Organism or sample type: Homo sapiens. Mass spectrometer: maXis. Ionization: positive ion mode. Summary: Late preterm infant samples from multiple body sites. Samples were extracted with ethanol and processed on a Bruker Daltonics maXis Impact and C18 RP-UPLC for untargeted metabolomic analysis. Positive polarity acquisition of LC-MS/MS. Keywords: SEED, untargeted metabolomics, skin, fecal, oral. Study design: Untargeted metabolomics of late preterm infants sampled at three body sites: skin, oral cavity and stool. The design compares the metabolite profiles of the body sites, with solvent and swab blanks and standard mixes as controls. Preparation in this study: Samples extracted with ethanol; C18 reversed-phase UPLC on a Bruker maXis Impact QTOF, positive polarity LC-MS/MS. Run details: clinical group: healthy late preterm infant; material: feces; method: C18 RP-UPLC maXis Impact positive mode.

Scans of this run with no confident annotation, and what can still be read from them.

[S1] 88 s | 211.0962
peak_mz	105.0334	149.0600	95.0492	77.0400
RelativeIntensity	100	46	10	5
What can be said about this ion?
Tentatively 2-(2-Hydroxyethoxy)ethyl benzoate, O=C(OCCOCCO)c1ccccc1 (C11H14O4, [M+H]+). Likely class: Benzene and substituted derivatives.
Fragment ions: 149.0600 C9H9O2+ | 105.0334 C7H5O+ | 95.0492 C6H7O+
Candidates for C11H14O4 [M+H]+, with the chance of each: 0.55 2-(2-Hydroxyethoxy)ethyl benzoate, O=C(OCCOCCO)c1ccccc1 | 0.45 something else

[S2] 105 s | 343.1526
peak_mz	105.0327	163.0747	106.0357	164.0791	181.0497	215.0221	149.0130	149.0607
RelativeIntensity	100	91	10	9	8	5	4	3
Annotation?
Tentatively Di(propylene glycol) dibenzoate, CC(COCC(C)OC(=O)c1ccccc1)OC(=O)c1ccccc1 (C20H22O5, [M+H]+). Likely class: Benzene and substituted derivatives.
Fragment ions: 181.0497 C9H9O4+ | 163.0747 C10H11O2+ | 105.0327 C7H5O+
Candidates for C20H22O5 [M+H]+, with the chance of each: 0.60 Di(propylene glycol) dibenzoate, CC(COCC(C)OC(=O)c1ccccc1)OC(=O)c1ccccc1 | 0.11 2-(2-benzoyloxypropoxy)propyl benzoate, CC(COC(=O)c1ccccc1)OCC(C)OC(=O)c1ccccc1 | 0.10 3-(3-benzoyloxypropoxy)propyl benzoate, O=C(OCCCOCCCOC(=O)c1ccccc1)c1ccccc1 | 0.09 2-(1-benzoyloxypropan-2-yloxy)propyl benzoate, CC(COC(=O)c1ccccc1)OC(C)COC(=O)c1ccccc1 | 0.10 something else

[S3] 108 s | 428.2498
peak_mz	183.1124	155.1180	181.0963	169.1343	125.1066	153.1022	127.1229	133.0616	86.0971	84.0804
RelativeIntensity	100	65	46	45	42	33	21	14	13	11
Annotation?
Ion C19H34N5O6+, likely [M+H]+ of C19H33N5O6; structure open. Likely class: Carboxylic acids and derivatives.
Fragment ions: 183.1124 C9H15N2O2+ | 181.0963 C9H13N2O2+ | 155.1180 C8H15N2O+ | 153.1022 C8H13N2O+ | 127.1229 C7H15N2+ | 125.1066 C7H13N2+ | 86.0971 C5H12N+ | 84.0804 C5H10N+

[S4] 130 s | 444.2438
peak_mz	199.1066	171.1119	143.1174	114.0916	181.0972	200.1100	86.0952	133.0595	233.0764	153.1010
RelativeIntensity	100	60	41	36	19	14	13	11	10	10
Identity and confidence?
Ion C19H34N5O7+, likely [M+H]+ of C19H33N5O7; structure open.
Fragment ions: 233.0764 C8H13N2O6+ | 199.1066 C9H15N2O3+ | 181.0972 C9H13N2O2+ | 171.1119 C8H15N2O2+ | 153.1010 C8H13N2O+ | 143.1174 C7H15N2O+ | 133.0595 C4H9N2O3+ | 114.0916 C6H12NO+ | 86.0952 C5H12N+

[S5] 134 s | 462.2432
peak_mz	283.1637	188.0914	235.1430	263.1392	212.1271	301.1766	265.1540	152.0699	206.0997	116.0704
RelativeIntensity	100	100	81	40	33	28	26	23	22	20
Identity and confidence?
Ion C20H36N3O9+, likely [M+H]+ of C20H35N3O9; structure open.
Fragment ions: 301.1766 C14H25N2O5+ | 283.1637 C14H23N2O4+ | 265.1540 C14H21N2O3+ | 235.1430 C13H19N2O2+ | 212.1271 C11H18NO3+ | 188.0914 C8H14NO4+ | 152.0699 C8H10NO2+ | 116.0704 C5H10NO2+
Candidates for C20H35N3O9 [M+H]+, with the chance of each: 0.07 CC(C)CC(NC(=O)C(C)NCC(=O)C(O)C(O)C(O)CO)C(=O)N1CCCC1C(=O)O (in silico) | 0.05 CCC(C)C(NC(=O)C(C)NCC(=O)C(O)C(O)C(O)CO)C(=O)N1CCCC1C(=O)O (in silico) | 0.88 something else

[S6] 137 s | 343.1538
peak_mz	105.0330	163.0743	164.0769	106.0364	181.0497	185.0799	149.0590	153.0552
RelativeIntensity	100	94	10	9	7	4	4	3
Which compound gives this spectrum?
Tentatively Di(propylene glycol) dibenzoate, CC(COCC(C)OC(=O)c1ccccc1)OC(=O)c1ccccc1 (C20H22O5, [M+H]+). Likely class: Benzene and substituted derivatives.
Fragment ions: 185.0799 C9H13O4+ | 181.0497 C9H9O4+ | 163.0743 C10H11O2+ | 105.0330 C7H5O+
Candidates for C20H22O5 [M+H]+, with the chance of each: 0.60 Di(propylene glycol) dibenzoate, CC(COCC(C)OC(=O)c1ccccc1)OC(=O)c1ccccc1 | 0.11 2-(2-benzoyloxypropoxy)propyl benzoate, CC(COC(=O)c1ccccc1)OCC(C)OC(=O)c1ccccc1 | 0.10 3-(3-benzoyloxypropoxy)propyl benzoate, O=C(OCCCOCCCOC(=O)c1ccccc1)c1ccccc1 | 0.09 2-(1-benzoyloxypropan-2-yloxy)propyl benzoate, CC(COC(=O)c1ccccc1)OC(C)COC(=O)c1ccccc1 | 0.10 something else

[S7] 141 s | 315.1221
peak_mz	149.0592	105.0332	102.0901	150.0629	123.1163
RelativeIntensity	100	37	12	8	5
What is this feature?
Tentatively Diethylene glycol dibenzoate, O=C(OCCOCCOC(=O)c1ccccc1)c1ccccc1 (C18H18O5, [M+H]+).
Fragment ions: 149.0592 C9H9O2+ | 105.0332 C7H5O+
Candidates for C18H18O5 [M+H]+, with the chance of each: 0.56 Diethylene glycol dibenzoate, O=C(OCCOCCOC(=O)c1ccccc1)c1ccccc1 | 0.44 something else

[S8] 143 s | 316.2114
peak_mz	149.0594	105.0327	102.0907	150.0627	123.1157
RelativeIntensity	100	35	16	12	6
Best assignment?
Ion C16H30NO5+, likely [M+H]+ of C16H29NO5; structure open. This scan alone may not settle the call.
Fragment ions: 149.0594 C9H9O2+ | 123.1157 C9H15+ | 105.0327 C7H5O+ | 102.0907 C5H12NO+
Candidates for C16H29NO5 [M+H]+, with the chance of each: 0.09 COC(=O)CCC(=O)OCCN1C(C)(C)CC(O)CC1(C)C | 0.03 CC1(C)CC(OC(=O)CCCC(=O)O)CC(C)(C)N1CCO (in silico) | 0.88 something else

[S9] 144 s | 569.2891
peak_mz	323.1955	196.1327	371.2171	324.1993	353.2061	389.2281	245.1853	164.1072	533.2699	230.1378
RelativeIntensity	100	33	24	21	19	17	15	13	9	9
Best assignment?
Mass differences fit C12H20O10 to 245.1853. Fragments with one fitting formula: 164.1072 C10H14NO+. Tentative formulas, best first: C28H45N2O8S+ 0.12.

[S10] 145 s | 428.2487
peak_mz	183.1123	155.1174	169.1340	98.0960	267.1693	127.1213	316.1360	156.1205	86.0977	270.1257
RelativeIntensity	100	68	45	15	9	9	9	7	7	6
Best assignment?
Ion C19H34N5O6+, likely [M+H]+ of C19H33N5O6; structure open. Likely class: Carboxylic acids and derivatives.
Fragment ions: 267.1693 C14H23N2O3+ | 183.1123 C9H15N2O2+ | 169.1340 C9H17N2O+ | 155.1174 C8H15N2O+ | 98.0960 C6H12N+

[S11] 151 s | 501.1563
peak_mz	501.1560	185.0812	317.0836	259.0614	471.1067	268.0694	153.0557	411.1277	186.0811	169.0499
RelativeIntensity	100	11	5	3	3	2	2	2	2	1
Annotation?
Tentatively Kelampayoside A, COc1cc(OC2OC(COC3OCC(O)(CO)C3O)C(O)C(O)C2O)cc(OC)c1OC or a related isomer (C20H30O13, [M+Na]+).
Fragment ions: 501.1560 C20H30NaO13+ precursor | 411.1277 C19H23O10+ | 317.0836 C11H18NaO9+ | 185.0812 C9H13O4+ | 169.0499 C8H9O4+

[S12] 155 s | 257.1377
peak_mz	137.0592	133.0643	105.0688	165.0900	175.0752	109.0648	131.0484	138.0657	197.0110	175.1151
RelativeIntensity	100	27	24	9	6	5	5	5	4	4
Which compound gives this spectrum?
Tentatively 2-[4-(3-Hydroxypropyl)-2-methoxyphenoxy]-1,3-propanediol, COc1cc(CCCO)ccc1OC(CO)CO (C13H20O5, [M+H]+).
Fragment ions: 175.0752 C11H11O2+ | 165.0900 C10H13O2+ | 137.0592 C8H9O2+ | 133.0643 C9H9O+ | 131.0484 C9H7O+ | 109.0648 C7H9O+ | 105.0688 C8H9+
Candidates for C13H20O5 [M+H]+, with the chance of each: 0.63 2-[4-(3-Hydroxypropyl)-2-methoxyphenoxy]-1,3-propanediol, COc1cc(CCCO)ccc1OC(CO)CO | 0.37 something else

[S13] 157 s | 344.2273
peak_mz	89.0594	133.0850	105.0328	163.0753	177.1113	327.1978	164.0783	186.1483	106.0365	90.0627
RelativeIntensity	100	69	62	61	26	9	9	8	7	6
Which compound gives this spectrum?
[M+NH4]+ of C14H30O8, probably heptaethylene glycol, OCCOCCOCCOCCOCCOCCOCCO. Likely class: Organooxygen compounds.
Fragment ions: 186.1483 C10H20NO2+ | 177.1113 C8H17O4+ (piece *CCOCCOCCOCCO) | 163.0753 C10H11O2+ | 133.0850 C6H13O3+ (piece *CCOCCOCCO) | 105.0328 C7H5O+ | 89.0594 C4H9O2+ (piece *CCOCCO)
Candidates for C14H30O8 [M+NH4]+, with the chance of each: 0.88 heptaethylene glycol, OCCOCCOCCOCCOCCOCCOCCO | 0.12 something else

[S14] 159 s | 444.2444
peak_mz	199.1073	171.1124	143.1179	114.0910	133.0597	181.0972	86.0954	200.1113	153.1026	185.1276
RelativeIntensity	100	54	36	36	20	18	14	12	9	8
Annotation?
Ion C19H34N5O7+, likely [M+H]+ of C19H33N5O7; structure open.
Fragment ions: 199.1073 C9H15N2O3+ | 185.1276 C9H17N2O2+ | 181.0972 C9H13N2O2+ | 171.1124 C8H15N2O2+ | 153.1026 C8H13N2O+ | 143.1179 C7H15N2O+ | 133.0597 C4H9N2O3+ | 114.0910 C6H12NO+ | 86.0954 C5H12N+

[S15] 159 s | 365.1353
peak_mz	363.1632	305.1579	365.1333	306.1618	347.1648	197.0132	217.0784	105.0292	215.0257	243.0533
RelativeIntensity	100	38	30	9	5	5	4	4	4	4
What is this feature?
Ion formula probably C20H22NaO5+. Another ion of the same compound would help confirm this. Some main peaks are unassigned, so the spectrum may be mixed.

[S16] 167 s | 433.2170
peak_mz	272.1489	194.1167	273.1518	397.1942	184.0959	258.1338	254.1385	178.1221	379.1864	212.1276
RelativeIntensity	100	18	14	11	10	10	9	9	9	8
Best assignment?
Mass differences fit 2 H2O to 397.1942.

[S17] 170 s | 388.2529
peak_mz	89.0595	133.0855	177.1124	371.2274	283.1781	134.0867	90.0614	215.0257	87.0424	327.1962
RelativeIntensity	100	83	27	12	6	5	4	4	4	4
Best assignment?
[M+NH4]+ of C16H34O9, probably Octaethylene glycol, OCCOCCOCCOCCOCCOCCOCCOCCO. Likely class: Organooxygen compounds.
Fragment ions: 371.2274 C16H35O9+ | 177.1124 C8H17O4+ (piece *CCOCCOCCOCCO) | 133.0855 C6H13O3+ (piece *CCOCCOCCO) | 89.0595 C4H9O2+ (piece *CCOCCO)
Candidates for C16H34O9 [M+NH4]+, with the chance of each: 0.88 Octaethylene glycol, OCCOCCOCCOCCOCCOCCOCCOCCO | 0.12 something else

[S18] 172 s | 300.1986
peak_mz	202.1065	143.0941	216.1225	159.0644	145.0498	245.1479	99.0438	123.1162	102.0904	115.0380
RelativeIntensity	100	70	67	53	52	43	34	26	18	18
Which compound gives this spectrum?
Fragments with one fitting formula: 123.1162 C9H15+.

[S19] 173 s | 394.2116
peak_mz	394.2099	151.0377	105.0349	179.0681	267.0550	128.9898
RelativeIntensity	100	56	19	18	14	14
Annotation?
Ion C23H28N3O3+, likely [M+H]+ of C23H27N3O3; structure open.
Fragment ions: 394.2099 C23H28N3O3+ precursor | 179.0681 C8H9N3O2+• | 151.0377 C8H7O3+
Candidates for C23H27N3O3 [M+H]+, with the chance of each: 0.07 CCOc1cc(C(=O)N(C)CCCc2cc(-c3ccccc3)n[nH]2)ccc1OC | 0.05 CCOc1ccc(C(=O)NCCCc2cn(-c3ccccc3)nc2C)cc1OC | 0.05 CCOc1ccc(C(=O)N2CCCN(Cc3ccc(C#N)cc3)CC2)cc1OC | 0.83 something else

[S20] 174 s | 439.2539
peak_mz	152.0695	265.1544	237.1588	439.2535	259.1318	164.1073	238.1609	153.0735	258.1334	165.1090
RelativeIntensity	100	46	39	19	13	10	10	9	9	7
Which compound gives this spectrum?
Ion formula probably C21H35N4O6+. Another ion of the same compound would help confirm this.
Fragment ions: 439.2535 C21H35N4O6+ precursor | 265.1544 C14H21N2O3+ | 259.1318 C16H19O3+ | 258.1334 C12H20NO5+ | 237.1588 C13H21N2O2+ | 164.1073 C10H14NO+ | 152.0695 C8H10NO2+

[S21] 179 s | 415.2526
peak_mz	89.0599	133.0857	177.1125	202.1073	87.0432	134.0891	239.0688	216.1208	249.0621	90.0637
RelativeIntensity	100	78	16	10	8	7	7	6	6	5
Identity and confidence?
[M+H]+ of C18H38O10, probably Nonaethylene glycol, OCCOCCOCCOCCOCCOCCOCCOCCOCCO. This scan alone may not settle the call.
Fragment ions: 177.1125 C8H17O4+ (piece *CCOCCOCCOCCO) | 133.0857 C6H13O3+ (piece *CCOCCOCCO) | 89.0599 C4H9O2+ (piece *CCOCCO) | 87.0432 C4H7O2+
Candidates for C18H38O10 [M+H]+, with the chance of each: 0.76 Nonaethylene glycol, OCCOCCOCCOCCOCCOCCOCCOCCOCCO | 0.24 something else

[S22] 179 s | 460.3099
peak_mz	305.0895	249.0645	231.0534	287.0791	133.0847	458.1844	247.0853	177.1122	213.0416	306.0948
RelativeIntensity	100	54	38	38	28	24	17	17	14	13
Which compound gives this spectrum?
Ion formula probably C20H46NO10+. This scan alone may not settle the call.

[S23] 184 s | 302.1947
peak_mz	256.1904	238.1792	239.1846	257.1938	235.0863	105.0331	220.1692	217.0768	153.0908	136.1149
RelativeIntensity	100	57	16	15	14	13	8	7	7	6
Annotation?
Ion formula C15H28NO5+; adduct and structure open. This scan alone may not settle the call.
Fragment ions: 256.1904 C14H26NO3+ | 238.1792 C14H24NO2+ | 220.1692 C14H22NO+ | 153.0908 C9H13O2+ | 105.0331 C7H5O+

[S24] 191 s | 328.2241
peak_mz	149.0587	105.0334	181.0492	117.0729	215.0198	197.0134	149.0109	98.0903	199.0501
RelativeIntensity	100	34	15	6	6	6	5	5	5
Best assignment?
Ion C16H30N3O4+, likely [M+H]+ of C16H29N3O4; structure open. This scan alone may not settle the call.
Fragment ions: 149.0587 C9H9O2+ | 105.0334 C7H5O+
Candidates for C16H29N3O4 [M+H]+, with the chance of each: 0.09 Ile-Pro-Val, CCC(C)C(N)C(=O)N1CCCC1C(=O)NC(C(=O)O)C(C)C | 0.03 Leu-Pro-Val, CC(C)CC(N)C(=O)N1CCCC1C(=O)NC(C(=O)O)C(C)C | 0.03 Diprotin B, CC(C)CC(NC(=O)C1CCCN1C(=O)C(N)C(C)C)C(=O)O | 0.85 something else

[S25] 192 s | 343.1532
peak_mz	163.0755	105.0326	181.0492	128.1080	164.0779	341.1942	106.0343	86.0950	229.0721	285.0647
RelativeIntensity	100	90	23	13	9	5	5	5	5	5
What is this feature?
Tentatively Di(propylene glycol) dibenzoate, CC(COCC(C)OC(=O)c1ccccc1)OC(=O)c1ccccc1 (C20H22O5, [M+H]+). Likely class: Benzene and substituted derivatives.
Fragment ions: 181.0492 C9H9O4+ | 163.0755 C10H11O2+ | 105.0326 C7H5O+
Candidates for C20H22O5 [M+H]+, with the chance of each: 0.59 Di(propylene glycol) dibenzoate, CC(COCC(C)OC(=O)c1ccccc1)OC(=O)c1ccccc1 | 0.11 2-(2-benzoyloxypropoxy)propyl benzoate, CC(COC(=O)c1ccccc1)OCC(C)OC(=O)c1ccccc1 | 0.10 3-(3-benzoyloxypropoxy)propyl benzoate, O=C(OCCCOCCCOC(=O)c1ccccc1)c1ccccc1 | 0.09 2-(1-benzoyloxypropan-2-yloxy)propyl benzoate, CC(COC(=O)c1ccccc1)OC(C)COC(=O)c1ccccc1 | 0.11 something else

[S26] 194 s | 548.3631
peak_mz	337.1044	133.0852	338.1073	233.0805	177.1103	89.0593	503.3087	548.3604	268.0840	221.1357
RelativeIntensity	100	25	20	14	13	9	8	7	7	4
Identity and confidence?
Ion formula C24H54NO12+; adduct and structure open. This scan alone may not settle the call. Some main peaks are unassigned, so the spectrum may be mixed.

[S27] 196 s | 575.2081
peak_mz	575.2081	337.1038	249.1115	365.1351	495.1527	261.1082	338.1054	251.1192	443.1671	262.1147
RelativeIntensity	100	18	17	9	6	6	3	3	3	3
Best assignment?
Likely Lyoniside, COc1cc(C2c3c(cc(OC)c(O)c3OC)CC(CO)C2COC2OCC(O)C(O)C2O)cc(OC)c1O or a close isomer (C27H36O12, [M+Na]+).
Fragment ions: 575.2081 C27H36NaO12+ precursor | 443.1671 C22H28NaO8+ | 365.1351 C20H22NaO5+ | 337.1038 C18H18NaO5+ | 261.1082 C13H18NaO4+ | 249.1115 C14H17O4+
Candidates for C27H36O12 [M+Na]+, with the chance of each: 0.43 Lyoniside, COc1cc(C2c3c(cc(OC)c(O)c3OC)CC(CO)C2COC2OCC(O)C(O)C2O)cc(OC)c1O | 0.57 something else

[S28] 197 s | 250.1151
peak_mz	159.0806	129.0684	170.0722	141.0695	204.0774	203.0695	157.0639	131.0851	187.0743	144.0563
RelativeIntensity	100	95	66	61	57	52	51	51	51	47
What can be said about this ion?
Ion formula C14H17O4+; adduct and structure open. The selected precursor is its M+1 isotope peak.

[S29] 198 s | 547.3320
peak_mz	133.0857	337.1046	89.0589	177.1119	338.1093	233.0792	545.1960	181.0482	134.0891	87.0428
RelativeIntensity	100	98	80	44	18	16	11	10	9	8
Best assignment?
[M+H]+ of C24H50O13, probably dodecaethylene glycol, OCCOCCOCCOCCOCCOCCOCCOCCOCCOCCOCCOCCO. Likely class: Organooxygen compounds.
Fragment ions: 233.0792 C13H13O4+ | 181.0482 C9H9O4+ | 177.1119 C8H17O4+ (piece *CCOCCOCCOCCO) | 133.0857 C6H13O3+ (piece *CCOCCOCCO) | 89.0589 C4H9O2+ (piece *CCOCCO) | 87.0428 C4H7O2+
Candidates for C24H50O13 [M+H]+, with the chance of each: 0.77 dodecaethylene glycol, OCCOCCOCCOCCOCCOCCOCCOCCOCCOCCOCCOCCO | 0.23 something else

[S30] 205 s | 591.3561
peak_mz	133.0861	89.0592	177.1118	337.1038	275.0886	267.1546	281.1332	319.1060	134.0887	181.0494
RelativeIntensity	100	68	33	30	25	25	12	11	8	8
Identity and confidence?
[M+H]+ of C26H54O14, probably HO-PEG13-OH, OCCOCCOCCOCCOCCOCCOCCOCCOCCOCCOCCOCCOCCO. Likely class: Organooxygen compounds.
Fragment ions: 281.1332 C22H17+ | 181.0494 C9H9O4+ | 177.1118 C8H17O4+ (piece *CCOCCOCCOCCO) | 133.0861 C6H13O3+ (piece *CCOCCOCCO) | 89.0592 C4H9O2+ (piece *CCOCCO)
Candidates for C26H54O14 [M+H]+, with the chance of each: 0.75 HO-PEG13-OH, OCCOCCOCCOCCOCCOCCOCCOCCOCCOCCOCCOCCOCCO | 0.25 something else

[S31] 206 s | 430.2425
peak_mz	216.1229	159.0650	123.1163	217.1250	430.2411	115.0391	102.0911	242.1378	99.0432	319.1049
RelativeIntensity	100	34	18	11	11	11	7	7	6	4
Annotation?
[M+H]+ of C21H35NO8, probably COC(=O)CCC(=O)OCCN1C(C)(C)CC(OC(=O)CCC(=O)OC)CC1(C)C. Likely class: Carboxylic acids and derivatives.
Fragment ions: 430.2411 C21H36NO8+ precursor | 242.1378 C12H20NO4+ | 216.1229 C10H18NO4+ | 159.0650 C7H11O4+ (piece *CCOC(=O)CCC(=O)OC) | 123.1163 C9H15+ | 115.0391 C5H7O3+ (piece *C(=O)CCC(=O)OC) | 102.0911 C5H12NO+ | 99.0432 C5H7O2+
Candidates for C21H35NO8 [M+H]+, with the chance of each: 0.78 COC(=O)CCC(=O)OCCN1C(C)(C)CC(OC(=O)CCC(=O)OC)CC1(C)C | 0.22 something else

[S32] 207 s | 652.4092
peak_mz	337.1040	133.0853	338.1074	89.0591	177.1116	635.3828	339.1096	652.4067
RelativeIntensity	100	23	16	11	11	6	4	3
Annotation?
Ion formula probably C28H62NO15+.

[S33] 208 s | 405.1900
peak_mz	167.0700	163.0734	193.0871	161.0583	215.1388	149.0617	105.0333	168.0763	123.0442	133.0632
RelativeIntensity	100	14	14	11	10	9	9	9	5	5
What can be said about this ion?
Ion C22H29O7+, likely [M+H]+ of C22H28O7; structure open. This scan alone may not settle the call.
Fragment ions: 167.0700 C9H11O3+ | 161.0583 C10H9O2+ | 123.0442 C7H7O2+ | 105.0333 C7H5O+

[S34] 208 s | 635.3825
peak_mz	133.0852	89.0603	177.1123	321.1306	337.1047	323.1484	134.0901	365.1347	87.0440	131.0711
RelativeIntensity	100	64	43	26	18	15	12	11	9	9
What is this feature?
[M+H]+ of C28H58O15, probably HO-PEG14-OH, OCCOCCOCCOCCOCCOCCOCCOCCOCCOCCOCCOCCOCCOCCO. Likely class: Organooxygen compounds.
Fragment ions: 323.1484 C17H23O6+ | 321.1306 C17H21O6+ | 177.1123 C8H17O4+ (piece *CCOCCOCCOCCO) | 133.0852 C6H13O3+ (piece *CCOCCOCCO) | 89.0603 C4H9O2+ (piece *CCOCCO) | 87.0440 C4H7O2+
Candidates for C28H58O15 [M+H]+, with the chance of each: 0.80 HO-PEG14-OH, OCCOCCOCCOCCOCCOCCOCCOCCOCCOCCOCCOCCOCCOCCO | 0.20 something else
